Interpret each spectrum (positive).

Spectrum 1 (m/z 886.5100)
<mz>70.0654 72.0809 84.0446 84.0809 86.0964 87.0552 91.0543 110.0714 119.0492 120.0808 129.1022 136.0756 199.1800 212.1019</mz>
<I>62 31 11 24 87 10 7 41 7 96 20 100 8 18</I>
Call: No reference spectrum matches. No formula scored well. By mass alone: 136.0756 C8H10NO+, 129.1022 C6H13N2O+, 120.0808 C8H10N+, 110.0714 C5H8N3+, 91.0543 C7H7+, 87.0552 C3H7N2O+, 86.0964 C5H12N+, 84.0809 C5H10N+, 84.0446 C4H6NO+, 72.0809 C4H10N+, 70.0654 C4H8N+. Often a marker: 136.0756 (tyrosine immonium), 120.0808 (phenylalanine immonium), 110.0714 (histidine immonium); isomers are possible. Retention 4.3 min.

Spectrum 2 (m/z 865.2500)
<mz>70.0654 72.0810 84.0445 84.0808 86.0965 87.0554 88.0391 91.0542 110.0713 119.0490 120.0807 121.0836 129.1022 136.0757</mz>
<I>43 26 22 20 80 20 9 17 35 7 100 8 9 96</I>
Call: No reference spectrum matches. No formula scored well. By mass alone: 136.0757 C8H10NO+, 129.1022 C6H13N2O+, 120.0807 C8H10N+, 110.0713 C5H8N3+, 91.0542 C7H7+, 88.0391 C3H6NO2+, 87.0554 C3H7N2O+, 86.0965 C5H12N+, 84.0808 C5H10N+, 84.0445 C4H6NO+, 72.0810 C4H10N+, 70.0654 C4H8N+. Often a marker: 136.0757 (tyrosine immonium), 120.0807 (phenylalanine immonium), 110.0713 (histidine immonium); isomers are possible. Retention 4.5 min.

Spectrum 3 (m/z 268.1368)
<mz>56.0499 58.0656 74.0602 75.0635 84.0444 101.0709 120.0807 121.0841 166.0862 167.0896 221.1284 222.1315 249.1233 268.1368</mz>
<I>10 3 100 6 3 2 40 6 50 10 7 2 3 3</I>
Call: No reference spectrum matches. Candidate ion formulas, none certain: C14H22NO2S+, score 0.88. Top candidate: [M+H]+ of C14H21NO2S. Under C14H22NO2S+: peaks explained: 166.0862 C9H12NO2+, 120.0807 C8H10N+, 74.0602 C3H8NO+, 56.0499 C3H6N+. Retention 0.9 min.

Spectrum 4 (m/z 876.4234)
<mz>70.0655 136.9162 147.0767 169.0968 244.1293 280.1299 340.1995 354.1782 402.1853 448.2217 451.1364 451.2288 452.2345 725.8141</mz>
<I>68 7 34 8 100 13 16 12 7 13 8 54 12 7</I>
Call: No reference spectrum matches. No formula scored well. By mass alone: 147.0767 C5H11N2O3+, 70.0655 C4H8N+. Often a marker: 70.0655 (proline immonium); isomers are possible. Retention 1.9 min.

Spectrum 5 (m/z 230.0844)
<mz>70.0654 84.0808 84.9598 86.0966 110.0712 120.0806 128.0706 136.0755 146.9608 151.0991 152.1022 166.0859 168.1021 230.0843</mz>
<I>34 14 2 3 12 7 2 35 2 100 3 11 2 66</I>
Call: Tentatively 4-methoxy-3,5-dimethyl-2-(methylsulfonylmethyl)pyridine, COc1c(C)cnc(CS(C)(=O)=O)c1C (C10H15NO3S, [M+H]+). (p = 0.64). Retention 1.3 min.
Peak assignments: 70.0654: C4H8N+ loss of C6H8O3S; 84.0808: C5H10N+ loss of C5H6O3S; 120.0806: C8H10N+ loss of C2H6O3S; 136.0755: C8H10NO+ loss of C2H6O2S; 151.0991: C9H13NO+•; 166.0859: C9H12NO2+ loss of CH4OS; 230.0843: precursor
Ranked candidates for C10H15NO3S [M+H]+: 4-methoxy-3,5-dimethyl-2-(methylsulfonylmethyl)pyridine, COc1c(C)cnc(CS(C)(=O)=O)c1C, p=0.64; other, p=0.36

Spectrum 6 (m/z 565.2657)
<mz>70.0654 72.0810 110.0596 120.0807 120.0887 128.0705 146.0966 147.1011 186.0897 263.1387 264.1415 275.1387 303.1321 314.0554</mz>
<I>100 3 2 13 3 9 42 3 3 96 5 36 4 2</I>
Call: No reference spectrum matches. Candidate ion formulas, none certain: C30H37N4O7+, score 0.09. By mass alone: 146.0966 C10H12N+, 128.0705 C6H10NO2+, 120.0807 C8H10N+, 70.0654 C4H8N+. Often a marker: 70.0654 (proline immonium); isomers are possible. Retention 3.8 min.

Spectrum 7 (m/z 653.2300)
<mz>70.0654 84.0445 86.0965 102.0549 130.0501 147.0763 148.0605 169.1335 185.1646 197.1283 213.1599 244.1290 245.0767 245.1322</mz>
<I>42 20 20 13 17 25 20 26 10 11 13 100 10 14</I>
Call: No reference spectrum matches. Candidate ion formulas, none certain: C28H37N4O14+, score 0.14. By mass alone: 169.1335 C9H17N2O+, 148.0605 C5H10NO4+, 147.0763 C5H11N2O3+, 130.0501 C5H8NO3+, 102.0549 C4H8NO2+, 86.0965 C5H12N+, 84.0445 C4H6NO+, 70.0654 C4H8N+. Often a marker: 86.0965 (leucine or isoleucine immonium), 84.0445 (glutamate or glutamine fragment), 70.0654 (proline immonium); isomers are possible. Retention 2.7 min.

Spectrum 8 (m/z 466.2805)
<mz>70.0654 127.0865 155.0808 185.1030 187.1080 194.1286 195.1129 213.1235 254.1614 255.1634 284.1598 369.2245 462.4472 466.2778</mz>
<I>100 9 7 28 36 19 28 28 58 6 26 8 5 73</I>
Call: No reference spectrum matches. No formula scored well. By mass alone: 127.0865 C6H11N2O+, 70.0654 C4H8N+. Often a marker: 70.0654 (proline immonium); isomers are possible. Retention 1.2 min.

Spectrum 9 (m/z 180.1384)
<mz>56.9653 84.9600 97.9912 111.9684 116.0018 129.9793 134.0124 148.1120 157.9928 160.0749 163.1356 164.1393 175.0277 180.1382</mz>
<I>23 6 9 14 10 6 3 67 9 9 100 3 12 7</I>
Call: Best ion formula, uncertain: C11H18NO+. (p = 0.88). Retention 2.7 min.
Peak assignments: 148.1120: C10H14N+ loss of CH4O; 163.1356: C11H17N+•; 180.1382: precursor

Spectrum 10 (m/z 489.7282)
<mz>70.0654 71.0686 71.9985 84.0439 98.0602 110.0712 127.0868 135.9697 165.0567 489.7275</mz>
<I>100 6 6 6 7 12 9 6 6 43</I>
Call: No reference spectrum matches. No formula scored well. By mass alone: 127.0868 C6H11N2O+, 110.0712 C5H8N3+, 98.0602 C5H8NO+, 84.0439 C4H6NO+, 70.0654 C4H8N+. Often a marker: 70.0654 (proline immonium); isomers are possible. Retention 1.1 min.

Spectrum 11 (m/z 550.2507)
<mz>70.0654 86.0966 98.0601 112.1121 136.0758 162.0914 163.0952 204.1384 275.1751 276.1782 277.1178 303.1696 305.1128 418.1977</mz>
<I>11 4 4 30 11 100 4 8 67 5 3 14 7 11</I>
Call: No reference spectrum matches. No formula scored well. By mass alone: 136.0758 C8H10NO+, 112.1121 C7H14N+, 70.0654 C4H8N+. Retention 2.1 min.

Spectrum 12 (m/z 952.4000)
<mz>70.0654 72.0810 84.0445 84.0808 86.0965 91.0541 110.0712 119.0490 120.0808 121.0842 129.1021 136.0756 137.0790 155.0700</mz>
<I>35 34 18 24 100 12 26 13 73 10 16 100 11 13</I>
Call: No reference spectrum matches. No formula scored well. By mass alone: 155.0700 C8H11O3+, 136.0756 C8H10NO+, 129.1021 C6H13N2O+, 120.0808 C8H10N+, 110.0712 C5H8N3+, 91.0541 C7H7+, 86.0965 C5H12N+, 84.0808 C5H10N+, 84.0445 C4H6NO+, 72.0810 C4H10N+, 70.0654 C4H8N+. Often a marker: 136.0756 (tyrosine immonium), 120.0808 (phenylalanine immonium), 110.0712 (histidine immonium); isomers are possible. Retention 4.6 min.

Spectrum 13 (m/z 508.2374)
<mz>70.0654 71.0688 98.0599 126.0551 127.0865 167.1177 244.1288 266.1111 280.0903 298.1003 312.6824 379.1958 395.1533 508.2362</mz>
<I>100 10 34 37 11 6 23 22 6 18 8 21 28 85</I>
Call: Best ion formula, uncertain: C21H35N5NaO8+. Another ion of the same compound would help confirm this. (p = 0.80). Retention 1.4 min.
Peak assignments: 70.0654: C4H8N+; 98.0599: C5H8NO+; 126.0551: C6H8NO2+; 127.0865: C6H11N2O+; 167.1177: C9H15N2O+; 244.1288: C10H18N3O4+; 266.1111: C10H17N3NaO4+; 280.0903: C10H15N3NaO5+; 379.1958: C16H28N4NaO5+ loss of C5H7NO3; 395.1533: C15H24N4NaO7+ loss of C6H11NO; 508.2362: precursor

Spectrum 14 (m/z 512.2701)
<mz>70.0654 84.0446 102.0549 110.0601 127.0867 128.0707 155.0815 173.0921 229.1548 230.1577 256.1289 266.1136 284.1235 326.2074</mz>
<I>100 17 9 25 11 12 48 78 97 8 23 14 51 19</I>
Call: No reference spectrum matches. No formula scored well. By mass alone: 173.0921 C7H13N2O3+, 155.0815 C7H11N2O2+, 128.0707 C6H10NO2+, 127.0867 C6H11N2O+, 110.0601 C6H8NO+, 102.0549 C4H8NO2+, 84.0446 C4H6NO+, 70.0654 C4H8N+. Often a marker: 84.0446 (glutamate or glutamine fragment), 70.0654 (proline immonium); isomers are possible. Retention 2.3 min.

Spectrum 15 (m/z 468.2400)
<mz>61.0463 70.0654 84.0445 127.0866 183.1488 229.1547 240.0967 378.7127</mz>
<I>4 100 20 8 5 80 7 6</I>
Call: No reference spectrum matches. No formula scored well. By mass alone: 127.0866 C6H11N2O+, 84.0445 C4H6NO+, 70.0654 C4H8N+. Often a marker: 84.0445 (glutamate or glutamine fragment), 70.0654 (proline immonium); isomers are possible. Retention 1.4 min.

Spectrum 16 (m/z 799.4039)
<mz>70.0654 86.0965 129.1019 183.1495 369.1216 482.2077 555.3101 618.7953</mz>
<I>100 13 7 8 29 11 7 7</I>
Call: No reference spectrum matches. No formula scored well. By mass alone: 86.0965 C5H12N+, 70.0654 C4H8N+. Often a marker: 70.0654 (proline immonium); isomers are possible. Retention 4.1 min.

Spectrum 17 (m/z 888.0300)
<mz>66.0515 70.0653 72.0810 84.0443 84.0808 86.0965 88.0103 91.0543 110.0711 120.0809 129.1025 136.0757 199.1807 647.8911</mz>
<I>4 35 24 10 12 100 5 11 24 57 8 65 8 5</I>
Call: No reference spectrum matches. No formula scored well. By mass alone: 136.0757 C8H10NO+, 129.1025 C6H13N2O+, 120.0809 C8H10N+, 110.0711 C5H8N3+, 91.0543 C7H7+, 86.0965 C5H12N+, 84.0808 C5H10N+, 84.0443 C4H6NO+, 72.0810 C4H10N+, 70.0653 C4H8N+. Often a marker: 136.0757 (tyrosine immonium), 120.0809 (phenylalanine immonium), 110.0711 (histidine immonium); isomers are possible. Retention 4.7 min.

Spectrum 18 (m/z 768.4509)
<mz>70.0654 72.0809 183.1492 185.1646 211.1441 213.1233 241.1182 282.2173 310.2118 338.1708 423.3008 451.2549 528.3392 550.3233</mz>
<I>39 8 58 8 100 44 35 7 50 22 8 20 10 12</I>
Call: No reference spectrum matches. No formula scored well. By mass alone: 72.0809 C4H10N+, 70.0654 C4H8N+. Often a marker: 70.0654 (proline immonium); isomers are possible. Retention 3.6 min.

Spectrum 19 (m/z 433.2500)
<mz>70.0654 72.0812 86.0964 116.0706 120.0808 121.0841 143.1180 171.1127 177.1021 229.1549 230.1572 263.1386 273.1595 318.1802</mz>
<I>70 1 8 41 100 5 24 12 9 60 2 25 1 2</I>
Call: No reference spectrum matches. No formula scored well. By mass alone: 171.1127 C8H15N2O2+, 143.1180 C7H15N2O+, 120.0808 C8H10N+, 116.0706 C5H10NO2+, 86.0964 C5H12N+, 70.0654 C4H8N+. Often a marker: 120.0808 (phenylalanine immonium), 70.0654 (proline immonium); isomers are possible. Retention 3.2 min.

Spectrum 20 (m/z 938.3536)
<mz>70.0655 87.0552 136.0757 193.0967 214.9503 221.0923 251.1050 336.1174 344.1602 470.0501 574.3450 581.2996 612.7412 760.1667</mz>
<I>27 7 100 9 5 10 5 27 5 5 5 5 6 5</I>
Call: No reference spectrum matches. No formula scored well. By mass alone: 136.0757 C8H10NO+, 87.0552 C3H7N2O+, 70.0655 C4H8N+. Often a marker: 136.0757 (tyrosine immonium), 70.0655 (proline immonium); isomers are possible. Retention 2.5 min.

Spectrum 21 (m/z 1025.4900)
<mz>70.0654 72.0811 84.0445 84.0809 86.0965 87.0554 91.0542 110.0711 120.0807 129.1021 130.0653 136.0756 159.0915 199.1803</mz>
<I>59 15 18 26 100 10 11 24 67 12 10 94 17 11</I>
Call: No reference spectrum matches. No formula scored well. By mass alone: 159.0915 C10H11N2+, 136.0756 C8H10NO+, 130.0653 C9H8N+, 129.1021 C6H13N2O+, 120.0807 C8H10N+, 110.0711 C5H8N3+, 91.0542 C7H7+, 87.0554 C3H7N2O+, 86.0965 C5H12N+, 84.0809 C5H10N+, 84.0445 C4H6NO+, 72.0811 C4H10N+, 70.0654 C4H8N+. Often a marker: 159.0915 (tryptophan immonium), 136.0756 (tyrosine immonium), 120.0807 (phenylalanine immonium); isomers are possible. Retention 4.6 min.

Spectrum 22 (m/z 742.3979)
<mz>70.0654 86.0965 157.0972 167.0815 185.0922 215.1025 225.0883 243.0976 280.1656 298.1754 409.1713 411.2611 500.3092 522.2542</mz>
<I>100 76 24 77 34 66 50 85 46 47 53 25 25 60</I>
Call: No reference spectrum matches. No formula scored well. By mass alone: 167.0815 C8H11N2O2+, 157.0972 C7H13N2O2+, 86.0965 C5H12N+, 70.0654 C4H8N+. Often a marker: 86.0965 (leucine or isoleucine immonium), 70.0654 (proline immonium); isomers are possible. Retention 3.0 min.

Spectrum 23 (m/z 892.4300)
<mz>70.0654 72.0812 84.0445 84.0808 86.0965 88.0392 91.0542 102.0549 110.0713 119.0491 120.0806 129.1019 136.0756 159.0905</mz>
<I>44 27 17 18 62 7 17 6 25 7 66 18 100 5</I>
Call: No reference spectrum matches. No formula scored well. By mass alone: 136.0756 C8H10NO+, 120.0806 C8H10N+, 110.0713 C5H8N3+, 102.0549 C4H8NO2+, 91.0542 C7H7+, 88.0392 C3H6NO2+, 86.0965 C5H12N+, 84.0808 C5H10N+, 84.0445 C4H6NO+, 72.0812 C4H10N+, 70.0654 C4H8N+. Often a marker: 136.0756 (tyrosine immonium), 120.0806 (phenylalanine immonium), 110.0713 (histidine immonium); isomers are possible. Retention 4.6 min.

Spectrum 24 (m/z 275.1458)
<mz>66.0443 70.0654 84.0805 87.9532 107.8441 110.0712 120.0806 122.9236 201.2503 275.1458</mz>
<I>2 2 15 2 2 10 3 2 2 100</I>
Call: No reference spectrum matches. Candidate ion formulas, none certain: C9H19N6O4+, score 0.36. By mass alone: 120.0806 C8H10N+, 110.0712 C5H8N3+, 84.0805 C5H10N+, 70.0654 C4H8N+. Often a marker: 120.0806 (phenylalanine immonium), 110.0712 (histidine immonium), 84.0805 (lysine or pipecolate immonium); isomers are possible. Retention 1.5 min.

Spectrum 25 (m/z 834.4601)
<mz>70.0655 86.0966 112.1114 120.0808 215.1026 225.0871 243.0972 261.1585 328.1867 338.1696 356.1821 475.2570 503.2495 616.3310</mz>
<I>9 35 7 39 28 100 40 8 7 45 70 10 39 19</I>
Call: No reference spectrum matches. No formula scored well. By mass alone: 120.0808 C8H10N+, 112.1114 C7H14N+, 86.0966 C5H12N+, 70.0655 C4H8N+. Often a marker: 120.0808 (phenylalanine immonium), 86.0966 (leucine or isoleucine immonium); isomers are possible. Retention 4.0 min.

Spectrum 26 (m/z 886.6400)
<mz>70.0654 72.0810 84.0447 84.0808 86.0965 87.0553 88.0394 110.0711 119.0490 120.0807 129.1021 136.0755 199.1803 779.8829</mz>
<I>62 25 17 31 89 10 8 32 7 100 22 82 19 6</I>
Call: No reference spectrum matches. No formula scored well. By mass alone: 136.0755 C8H10NO+, 129.1021 C6H13N2O+, 120.0807 C8H10N+, 110.0711 C5H8N3+, 88.0394 C3H6NO2+, 87.0553 C3H7N2O+, 86.0965 C5H12N+, 84.0808 C5H10N+, 84.0447 C4H6NO+, 72.0810 C4H10N+, 70.0654 C4H8N+. Often a marker: 136.0755 (tyrosine immonium), 120.0807 (phenylalanine immonium), 110.0711 (histidine immonium); isomers are possible. Retention 4.5 min.

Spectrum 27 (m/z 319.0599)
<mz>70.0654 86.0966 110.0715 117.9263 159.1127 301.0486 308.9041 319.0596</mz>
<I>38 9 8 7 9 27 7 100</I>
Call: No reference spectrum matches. No formula scored well. Precursor loses H2O to 301.0486. By mass alone: 86.0966 C5H12N+, 70.0654 C4H8N+. Often a marker: 86.0966 (leucine or isoleucine immonium), 70.0654 (proline immonium); isomers are possible. Retention 1.6 min.

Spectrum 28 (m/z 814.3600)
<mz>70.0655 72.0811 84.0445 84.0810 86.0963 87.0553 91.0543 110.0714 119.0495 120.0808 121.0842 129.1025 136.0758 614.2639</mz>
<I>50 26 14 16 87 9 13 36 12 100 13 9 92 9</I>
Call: Best ion formula, uncertain: C38H52N7O13+. (p = 0.51). Retention 4.4 min.
Peak assignments: 70.0655: C4H8N+; 72.0811: C4H10N+; 84.0445: C4H6NO+; 84.0810: C5H10N+; 86.0963: C5H12N+; 87.0553: C3H7N2O+; 91.0543: C7H7+; 110.0714: C5H8N3+; 119.0495: C8H7O+; 120.0808: C8H10N+; 129.1025: C6H13N2O+; 136.0758: C8H10NO+
Ranked candidates for C38H51N7O13 [M+H]+: CC(C)CC(NC(=O)C(CC(=O)O)NC(=O)C(N)CCC(=O)O)C(=O)NC(Cc1ccccc1)C(=O)NC(Cc1ccc(O)cc1)C(=O)NC(CCC(N)=O)C(=O)O, p=0.16; CC(NC(=O)C(Cc1ccc(O)cc1)NC(=O)C(Cc1ccccc1)NC(=O)C(N)CCC(=O)O)C(=O)NC(CCC(=O)O)C(=O)NC(C(=O)NCC(=O)O)C(C)C, p=0.03; other, p=0.81

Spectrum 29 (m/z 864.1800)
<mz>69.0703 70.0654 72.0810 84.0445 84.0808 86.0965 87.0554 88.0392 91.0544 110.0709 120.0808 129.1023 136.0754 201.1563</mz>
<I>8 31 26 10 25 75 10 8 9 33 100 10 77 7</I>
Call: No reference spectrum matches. No formula scored well. By mass alone: 136.0754 C8H10NO+, 129.1023 C6H13N2O+, 120.0808 C8H10N+, 110.0709 C5H8N3+, 91.0544 C7H7+, 88.0392 C3H6NO2+, 87.0554 C3H7N2O+, 86.0965 C5H12N+, 84.0808 C5H10N+, 84.0445 C4H6NO+, 72.0810 C4H10N+, 70.0654 C4H8N+, 69.0703 C5H9+. Often a marker: 136.0754 (tyrosine immonium), 120.0808 (phenylalanine immonium), 110.0709 (histidine immonium); isomers are possible. Retention 4.6 min.

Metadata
Organism or sample type: Homo sapiens
Mass spectrometer: Q Exactive
Preparation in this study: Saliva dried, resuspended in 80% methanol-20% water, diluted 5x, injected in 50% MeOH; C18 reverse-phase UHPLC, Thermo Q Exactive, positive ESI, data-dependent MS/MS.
Sample metadata: extract: 80% methanol; time: 19:00 h; material: saliva
Data set: SEED - Saliva Dataset
Tags: saliva, human, SEED
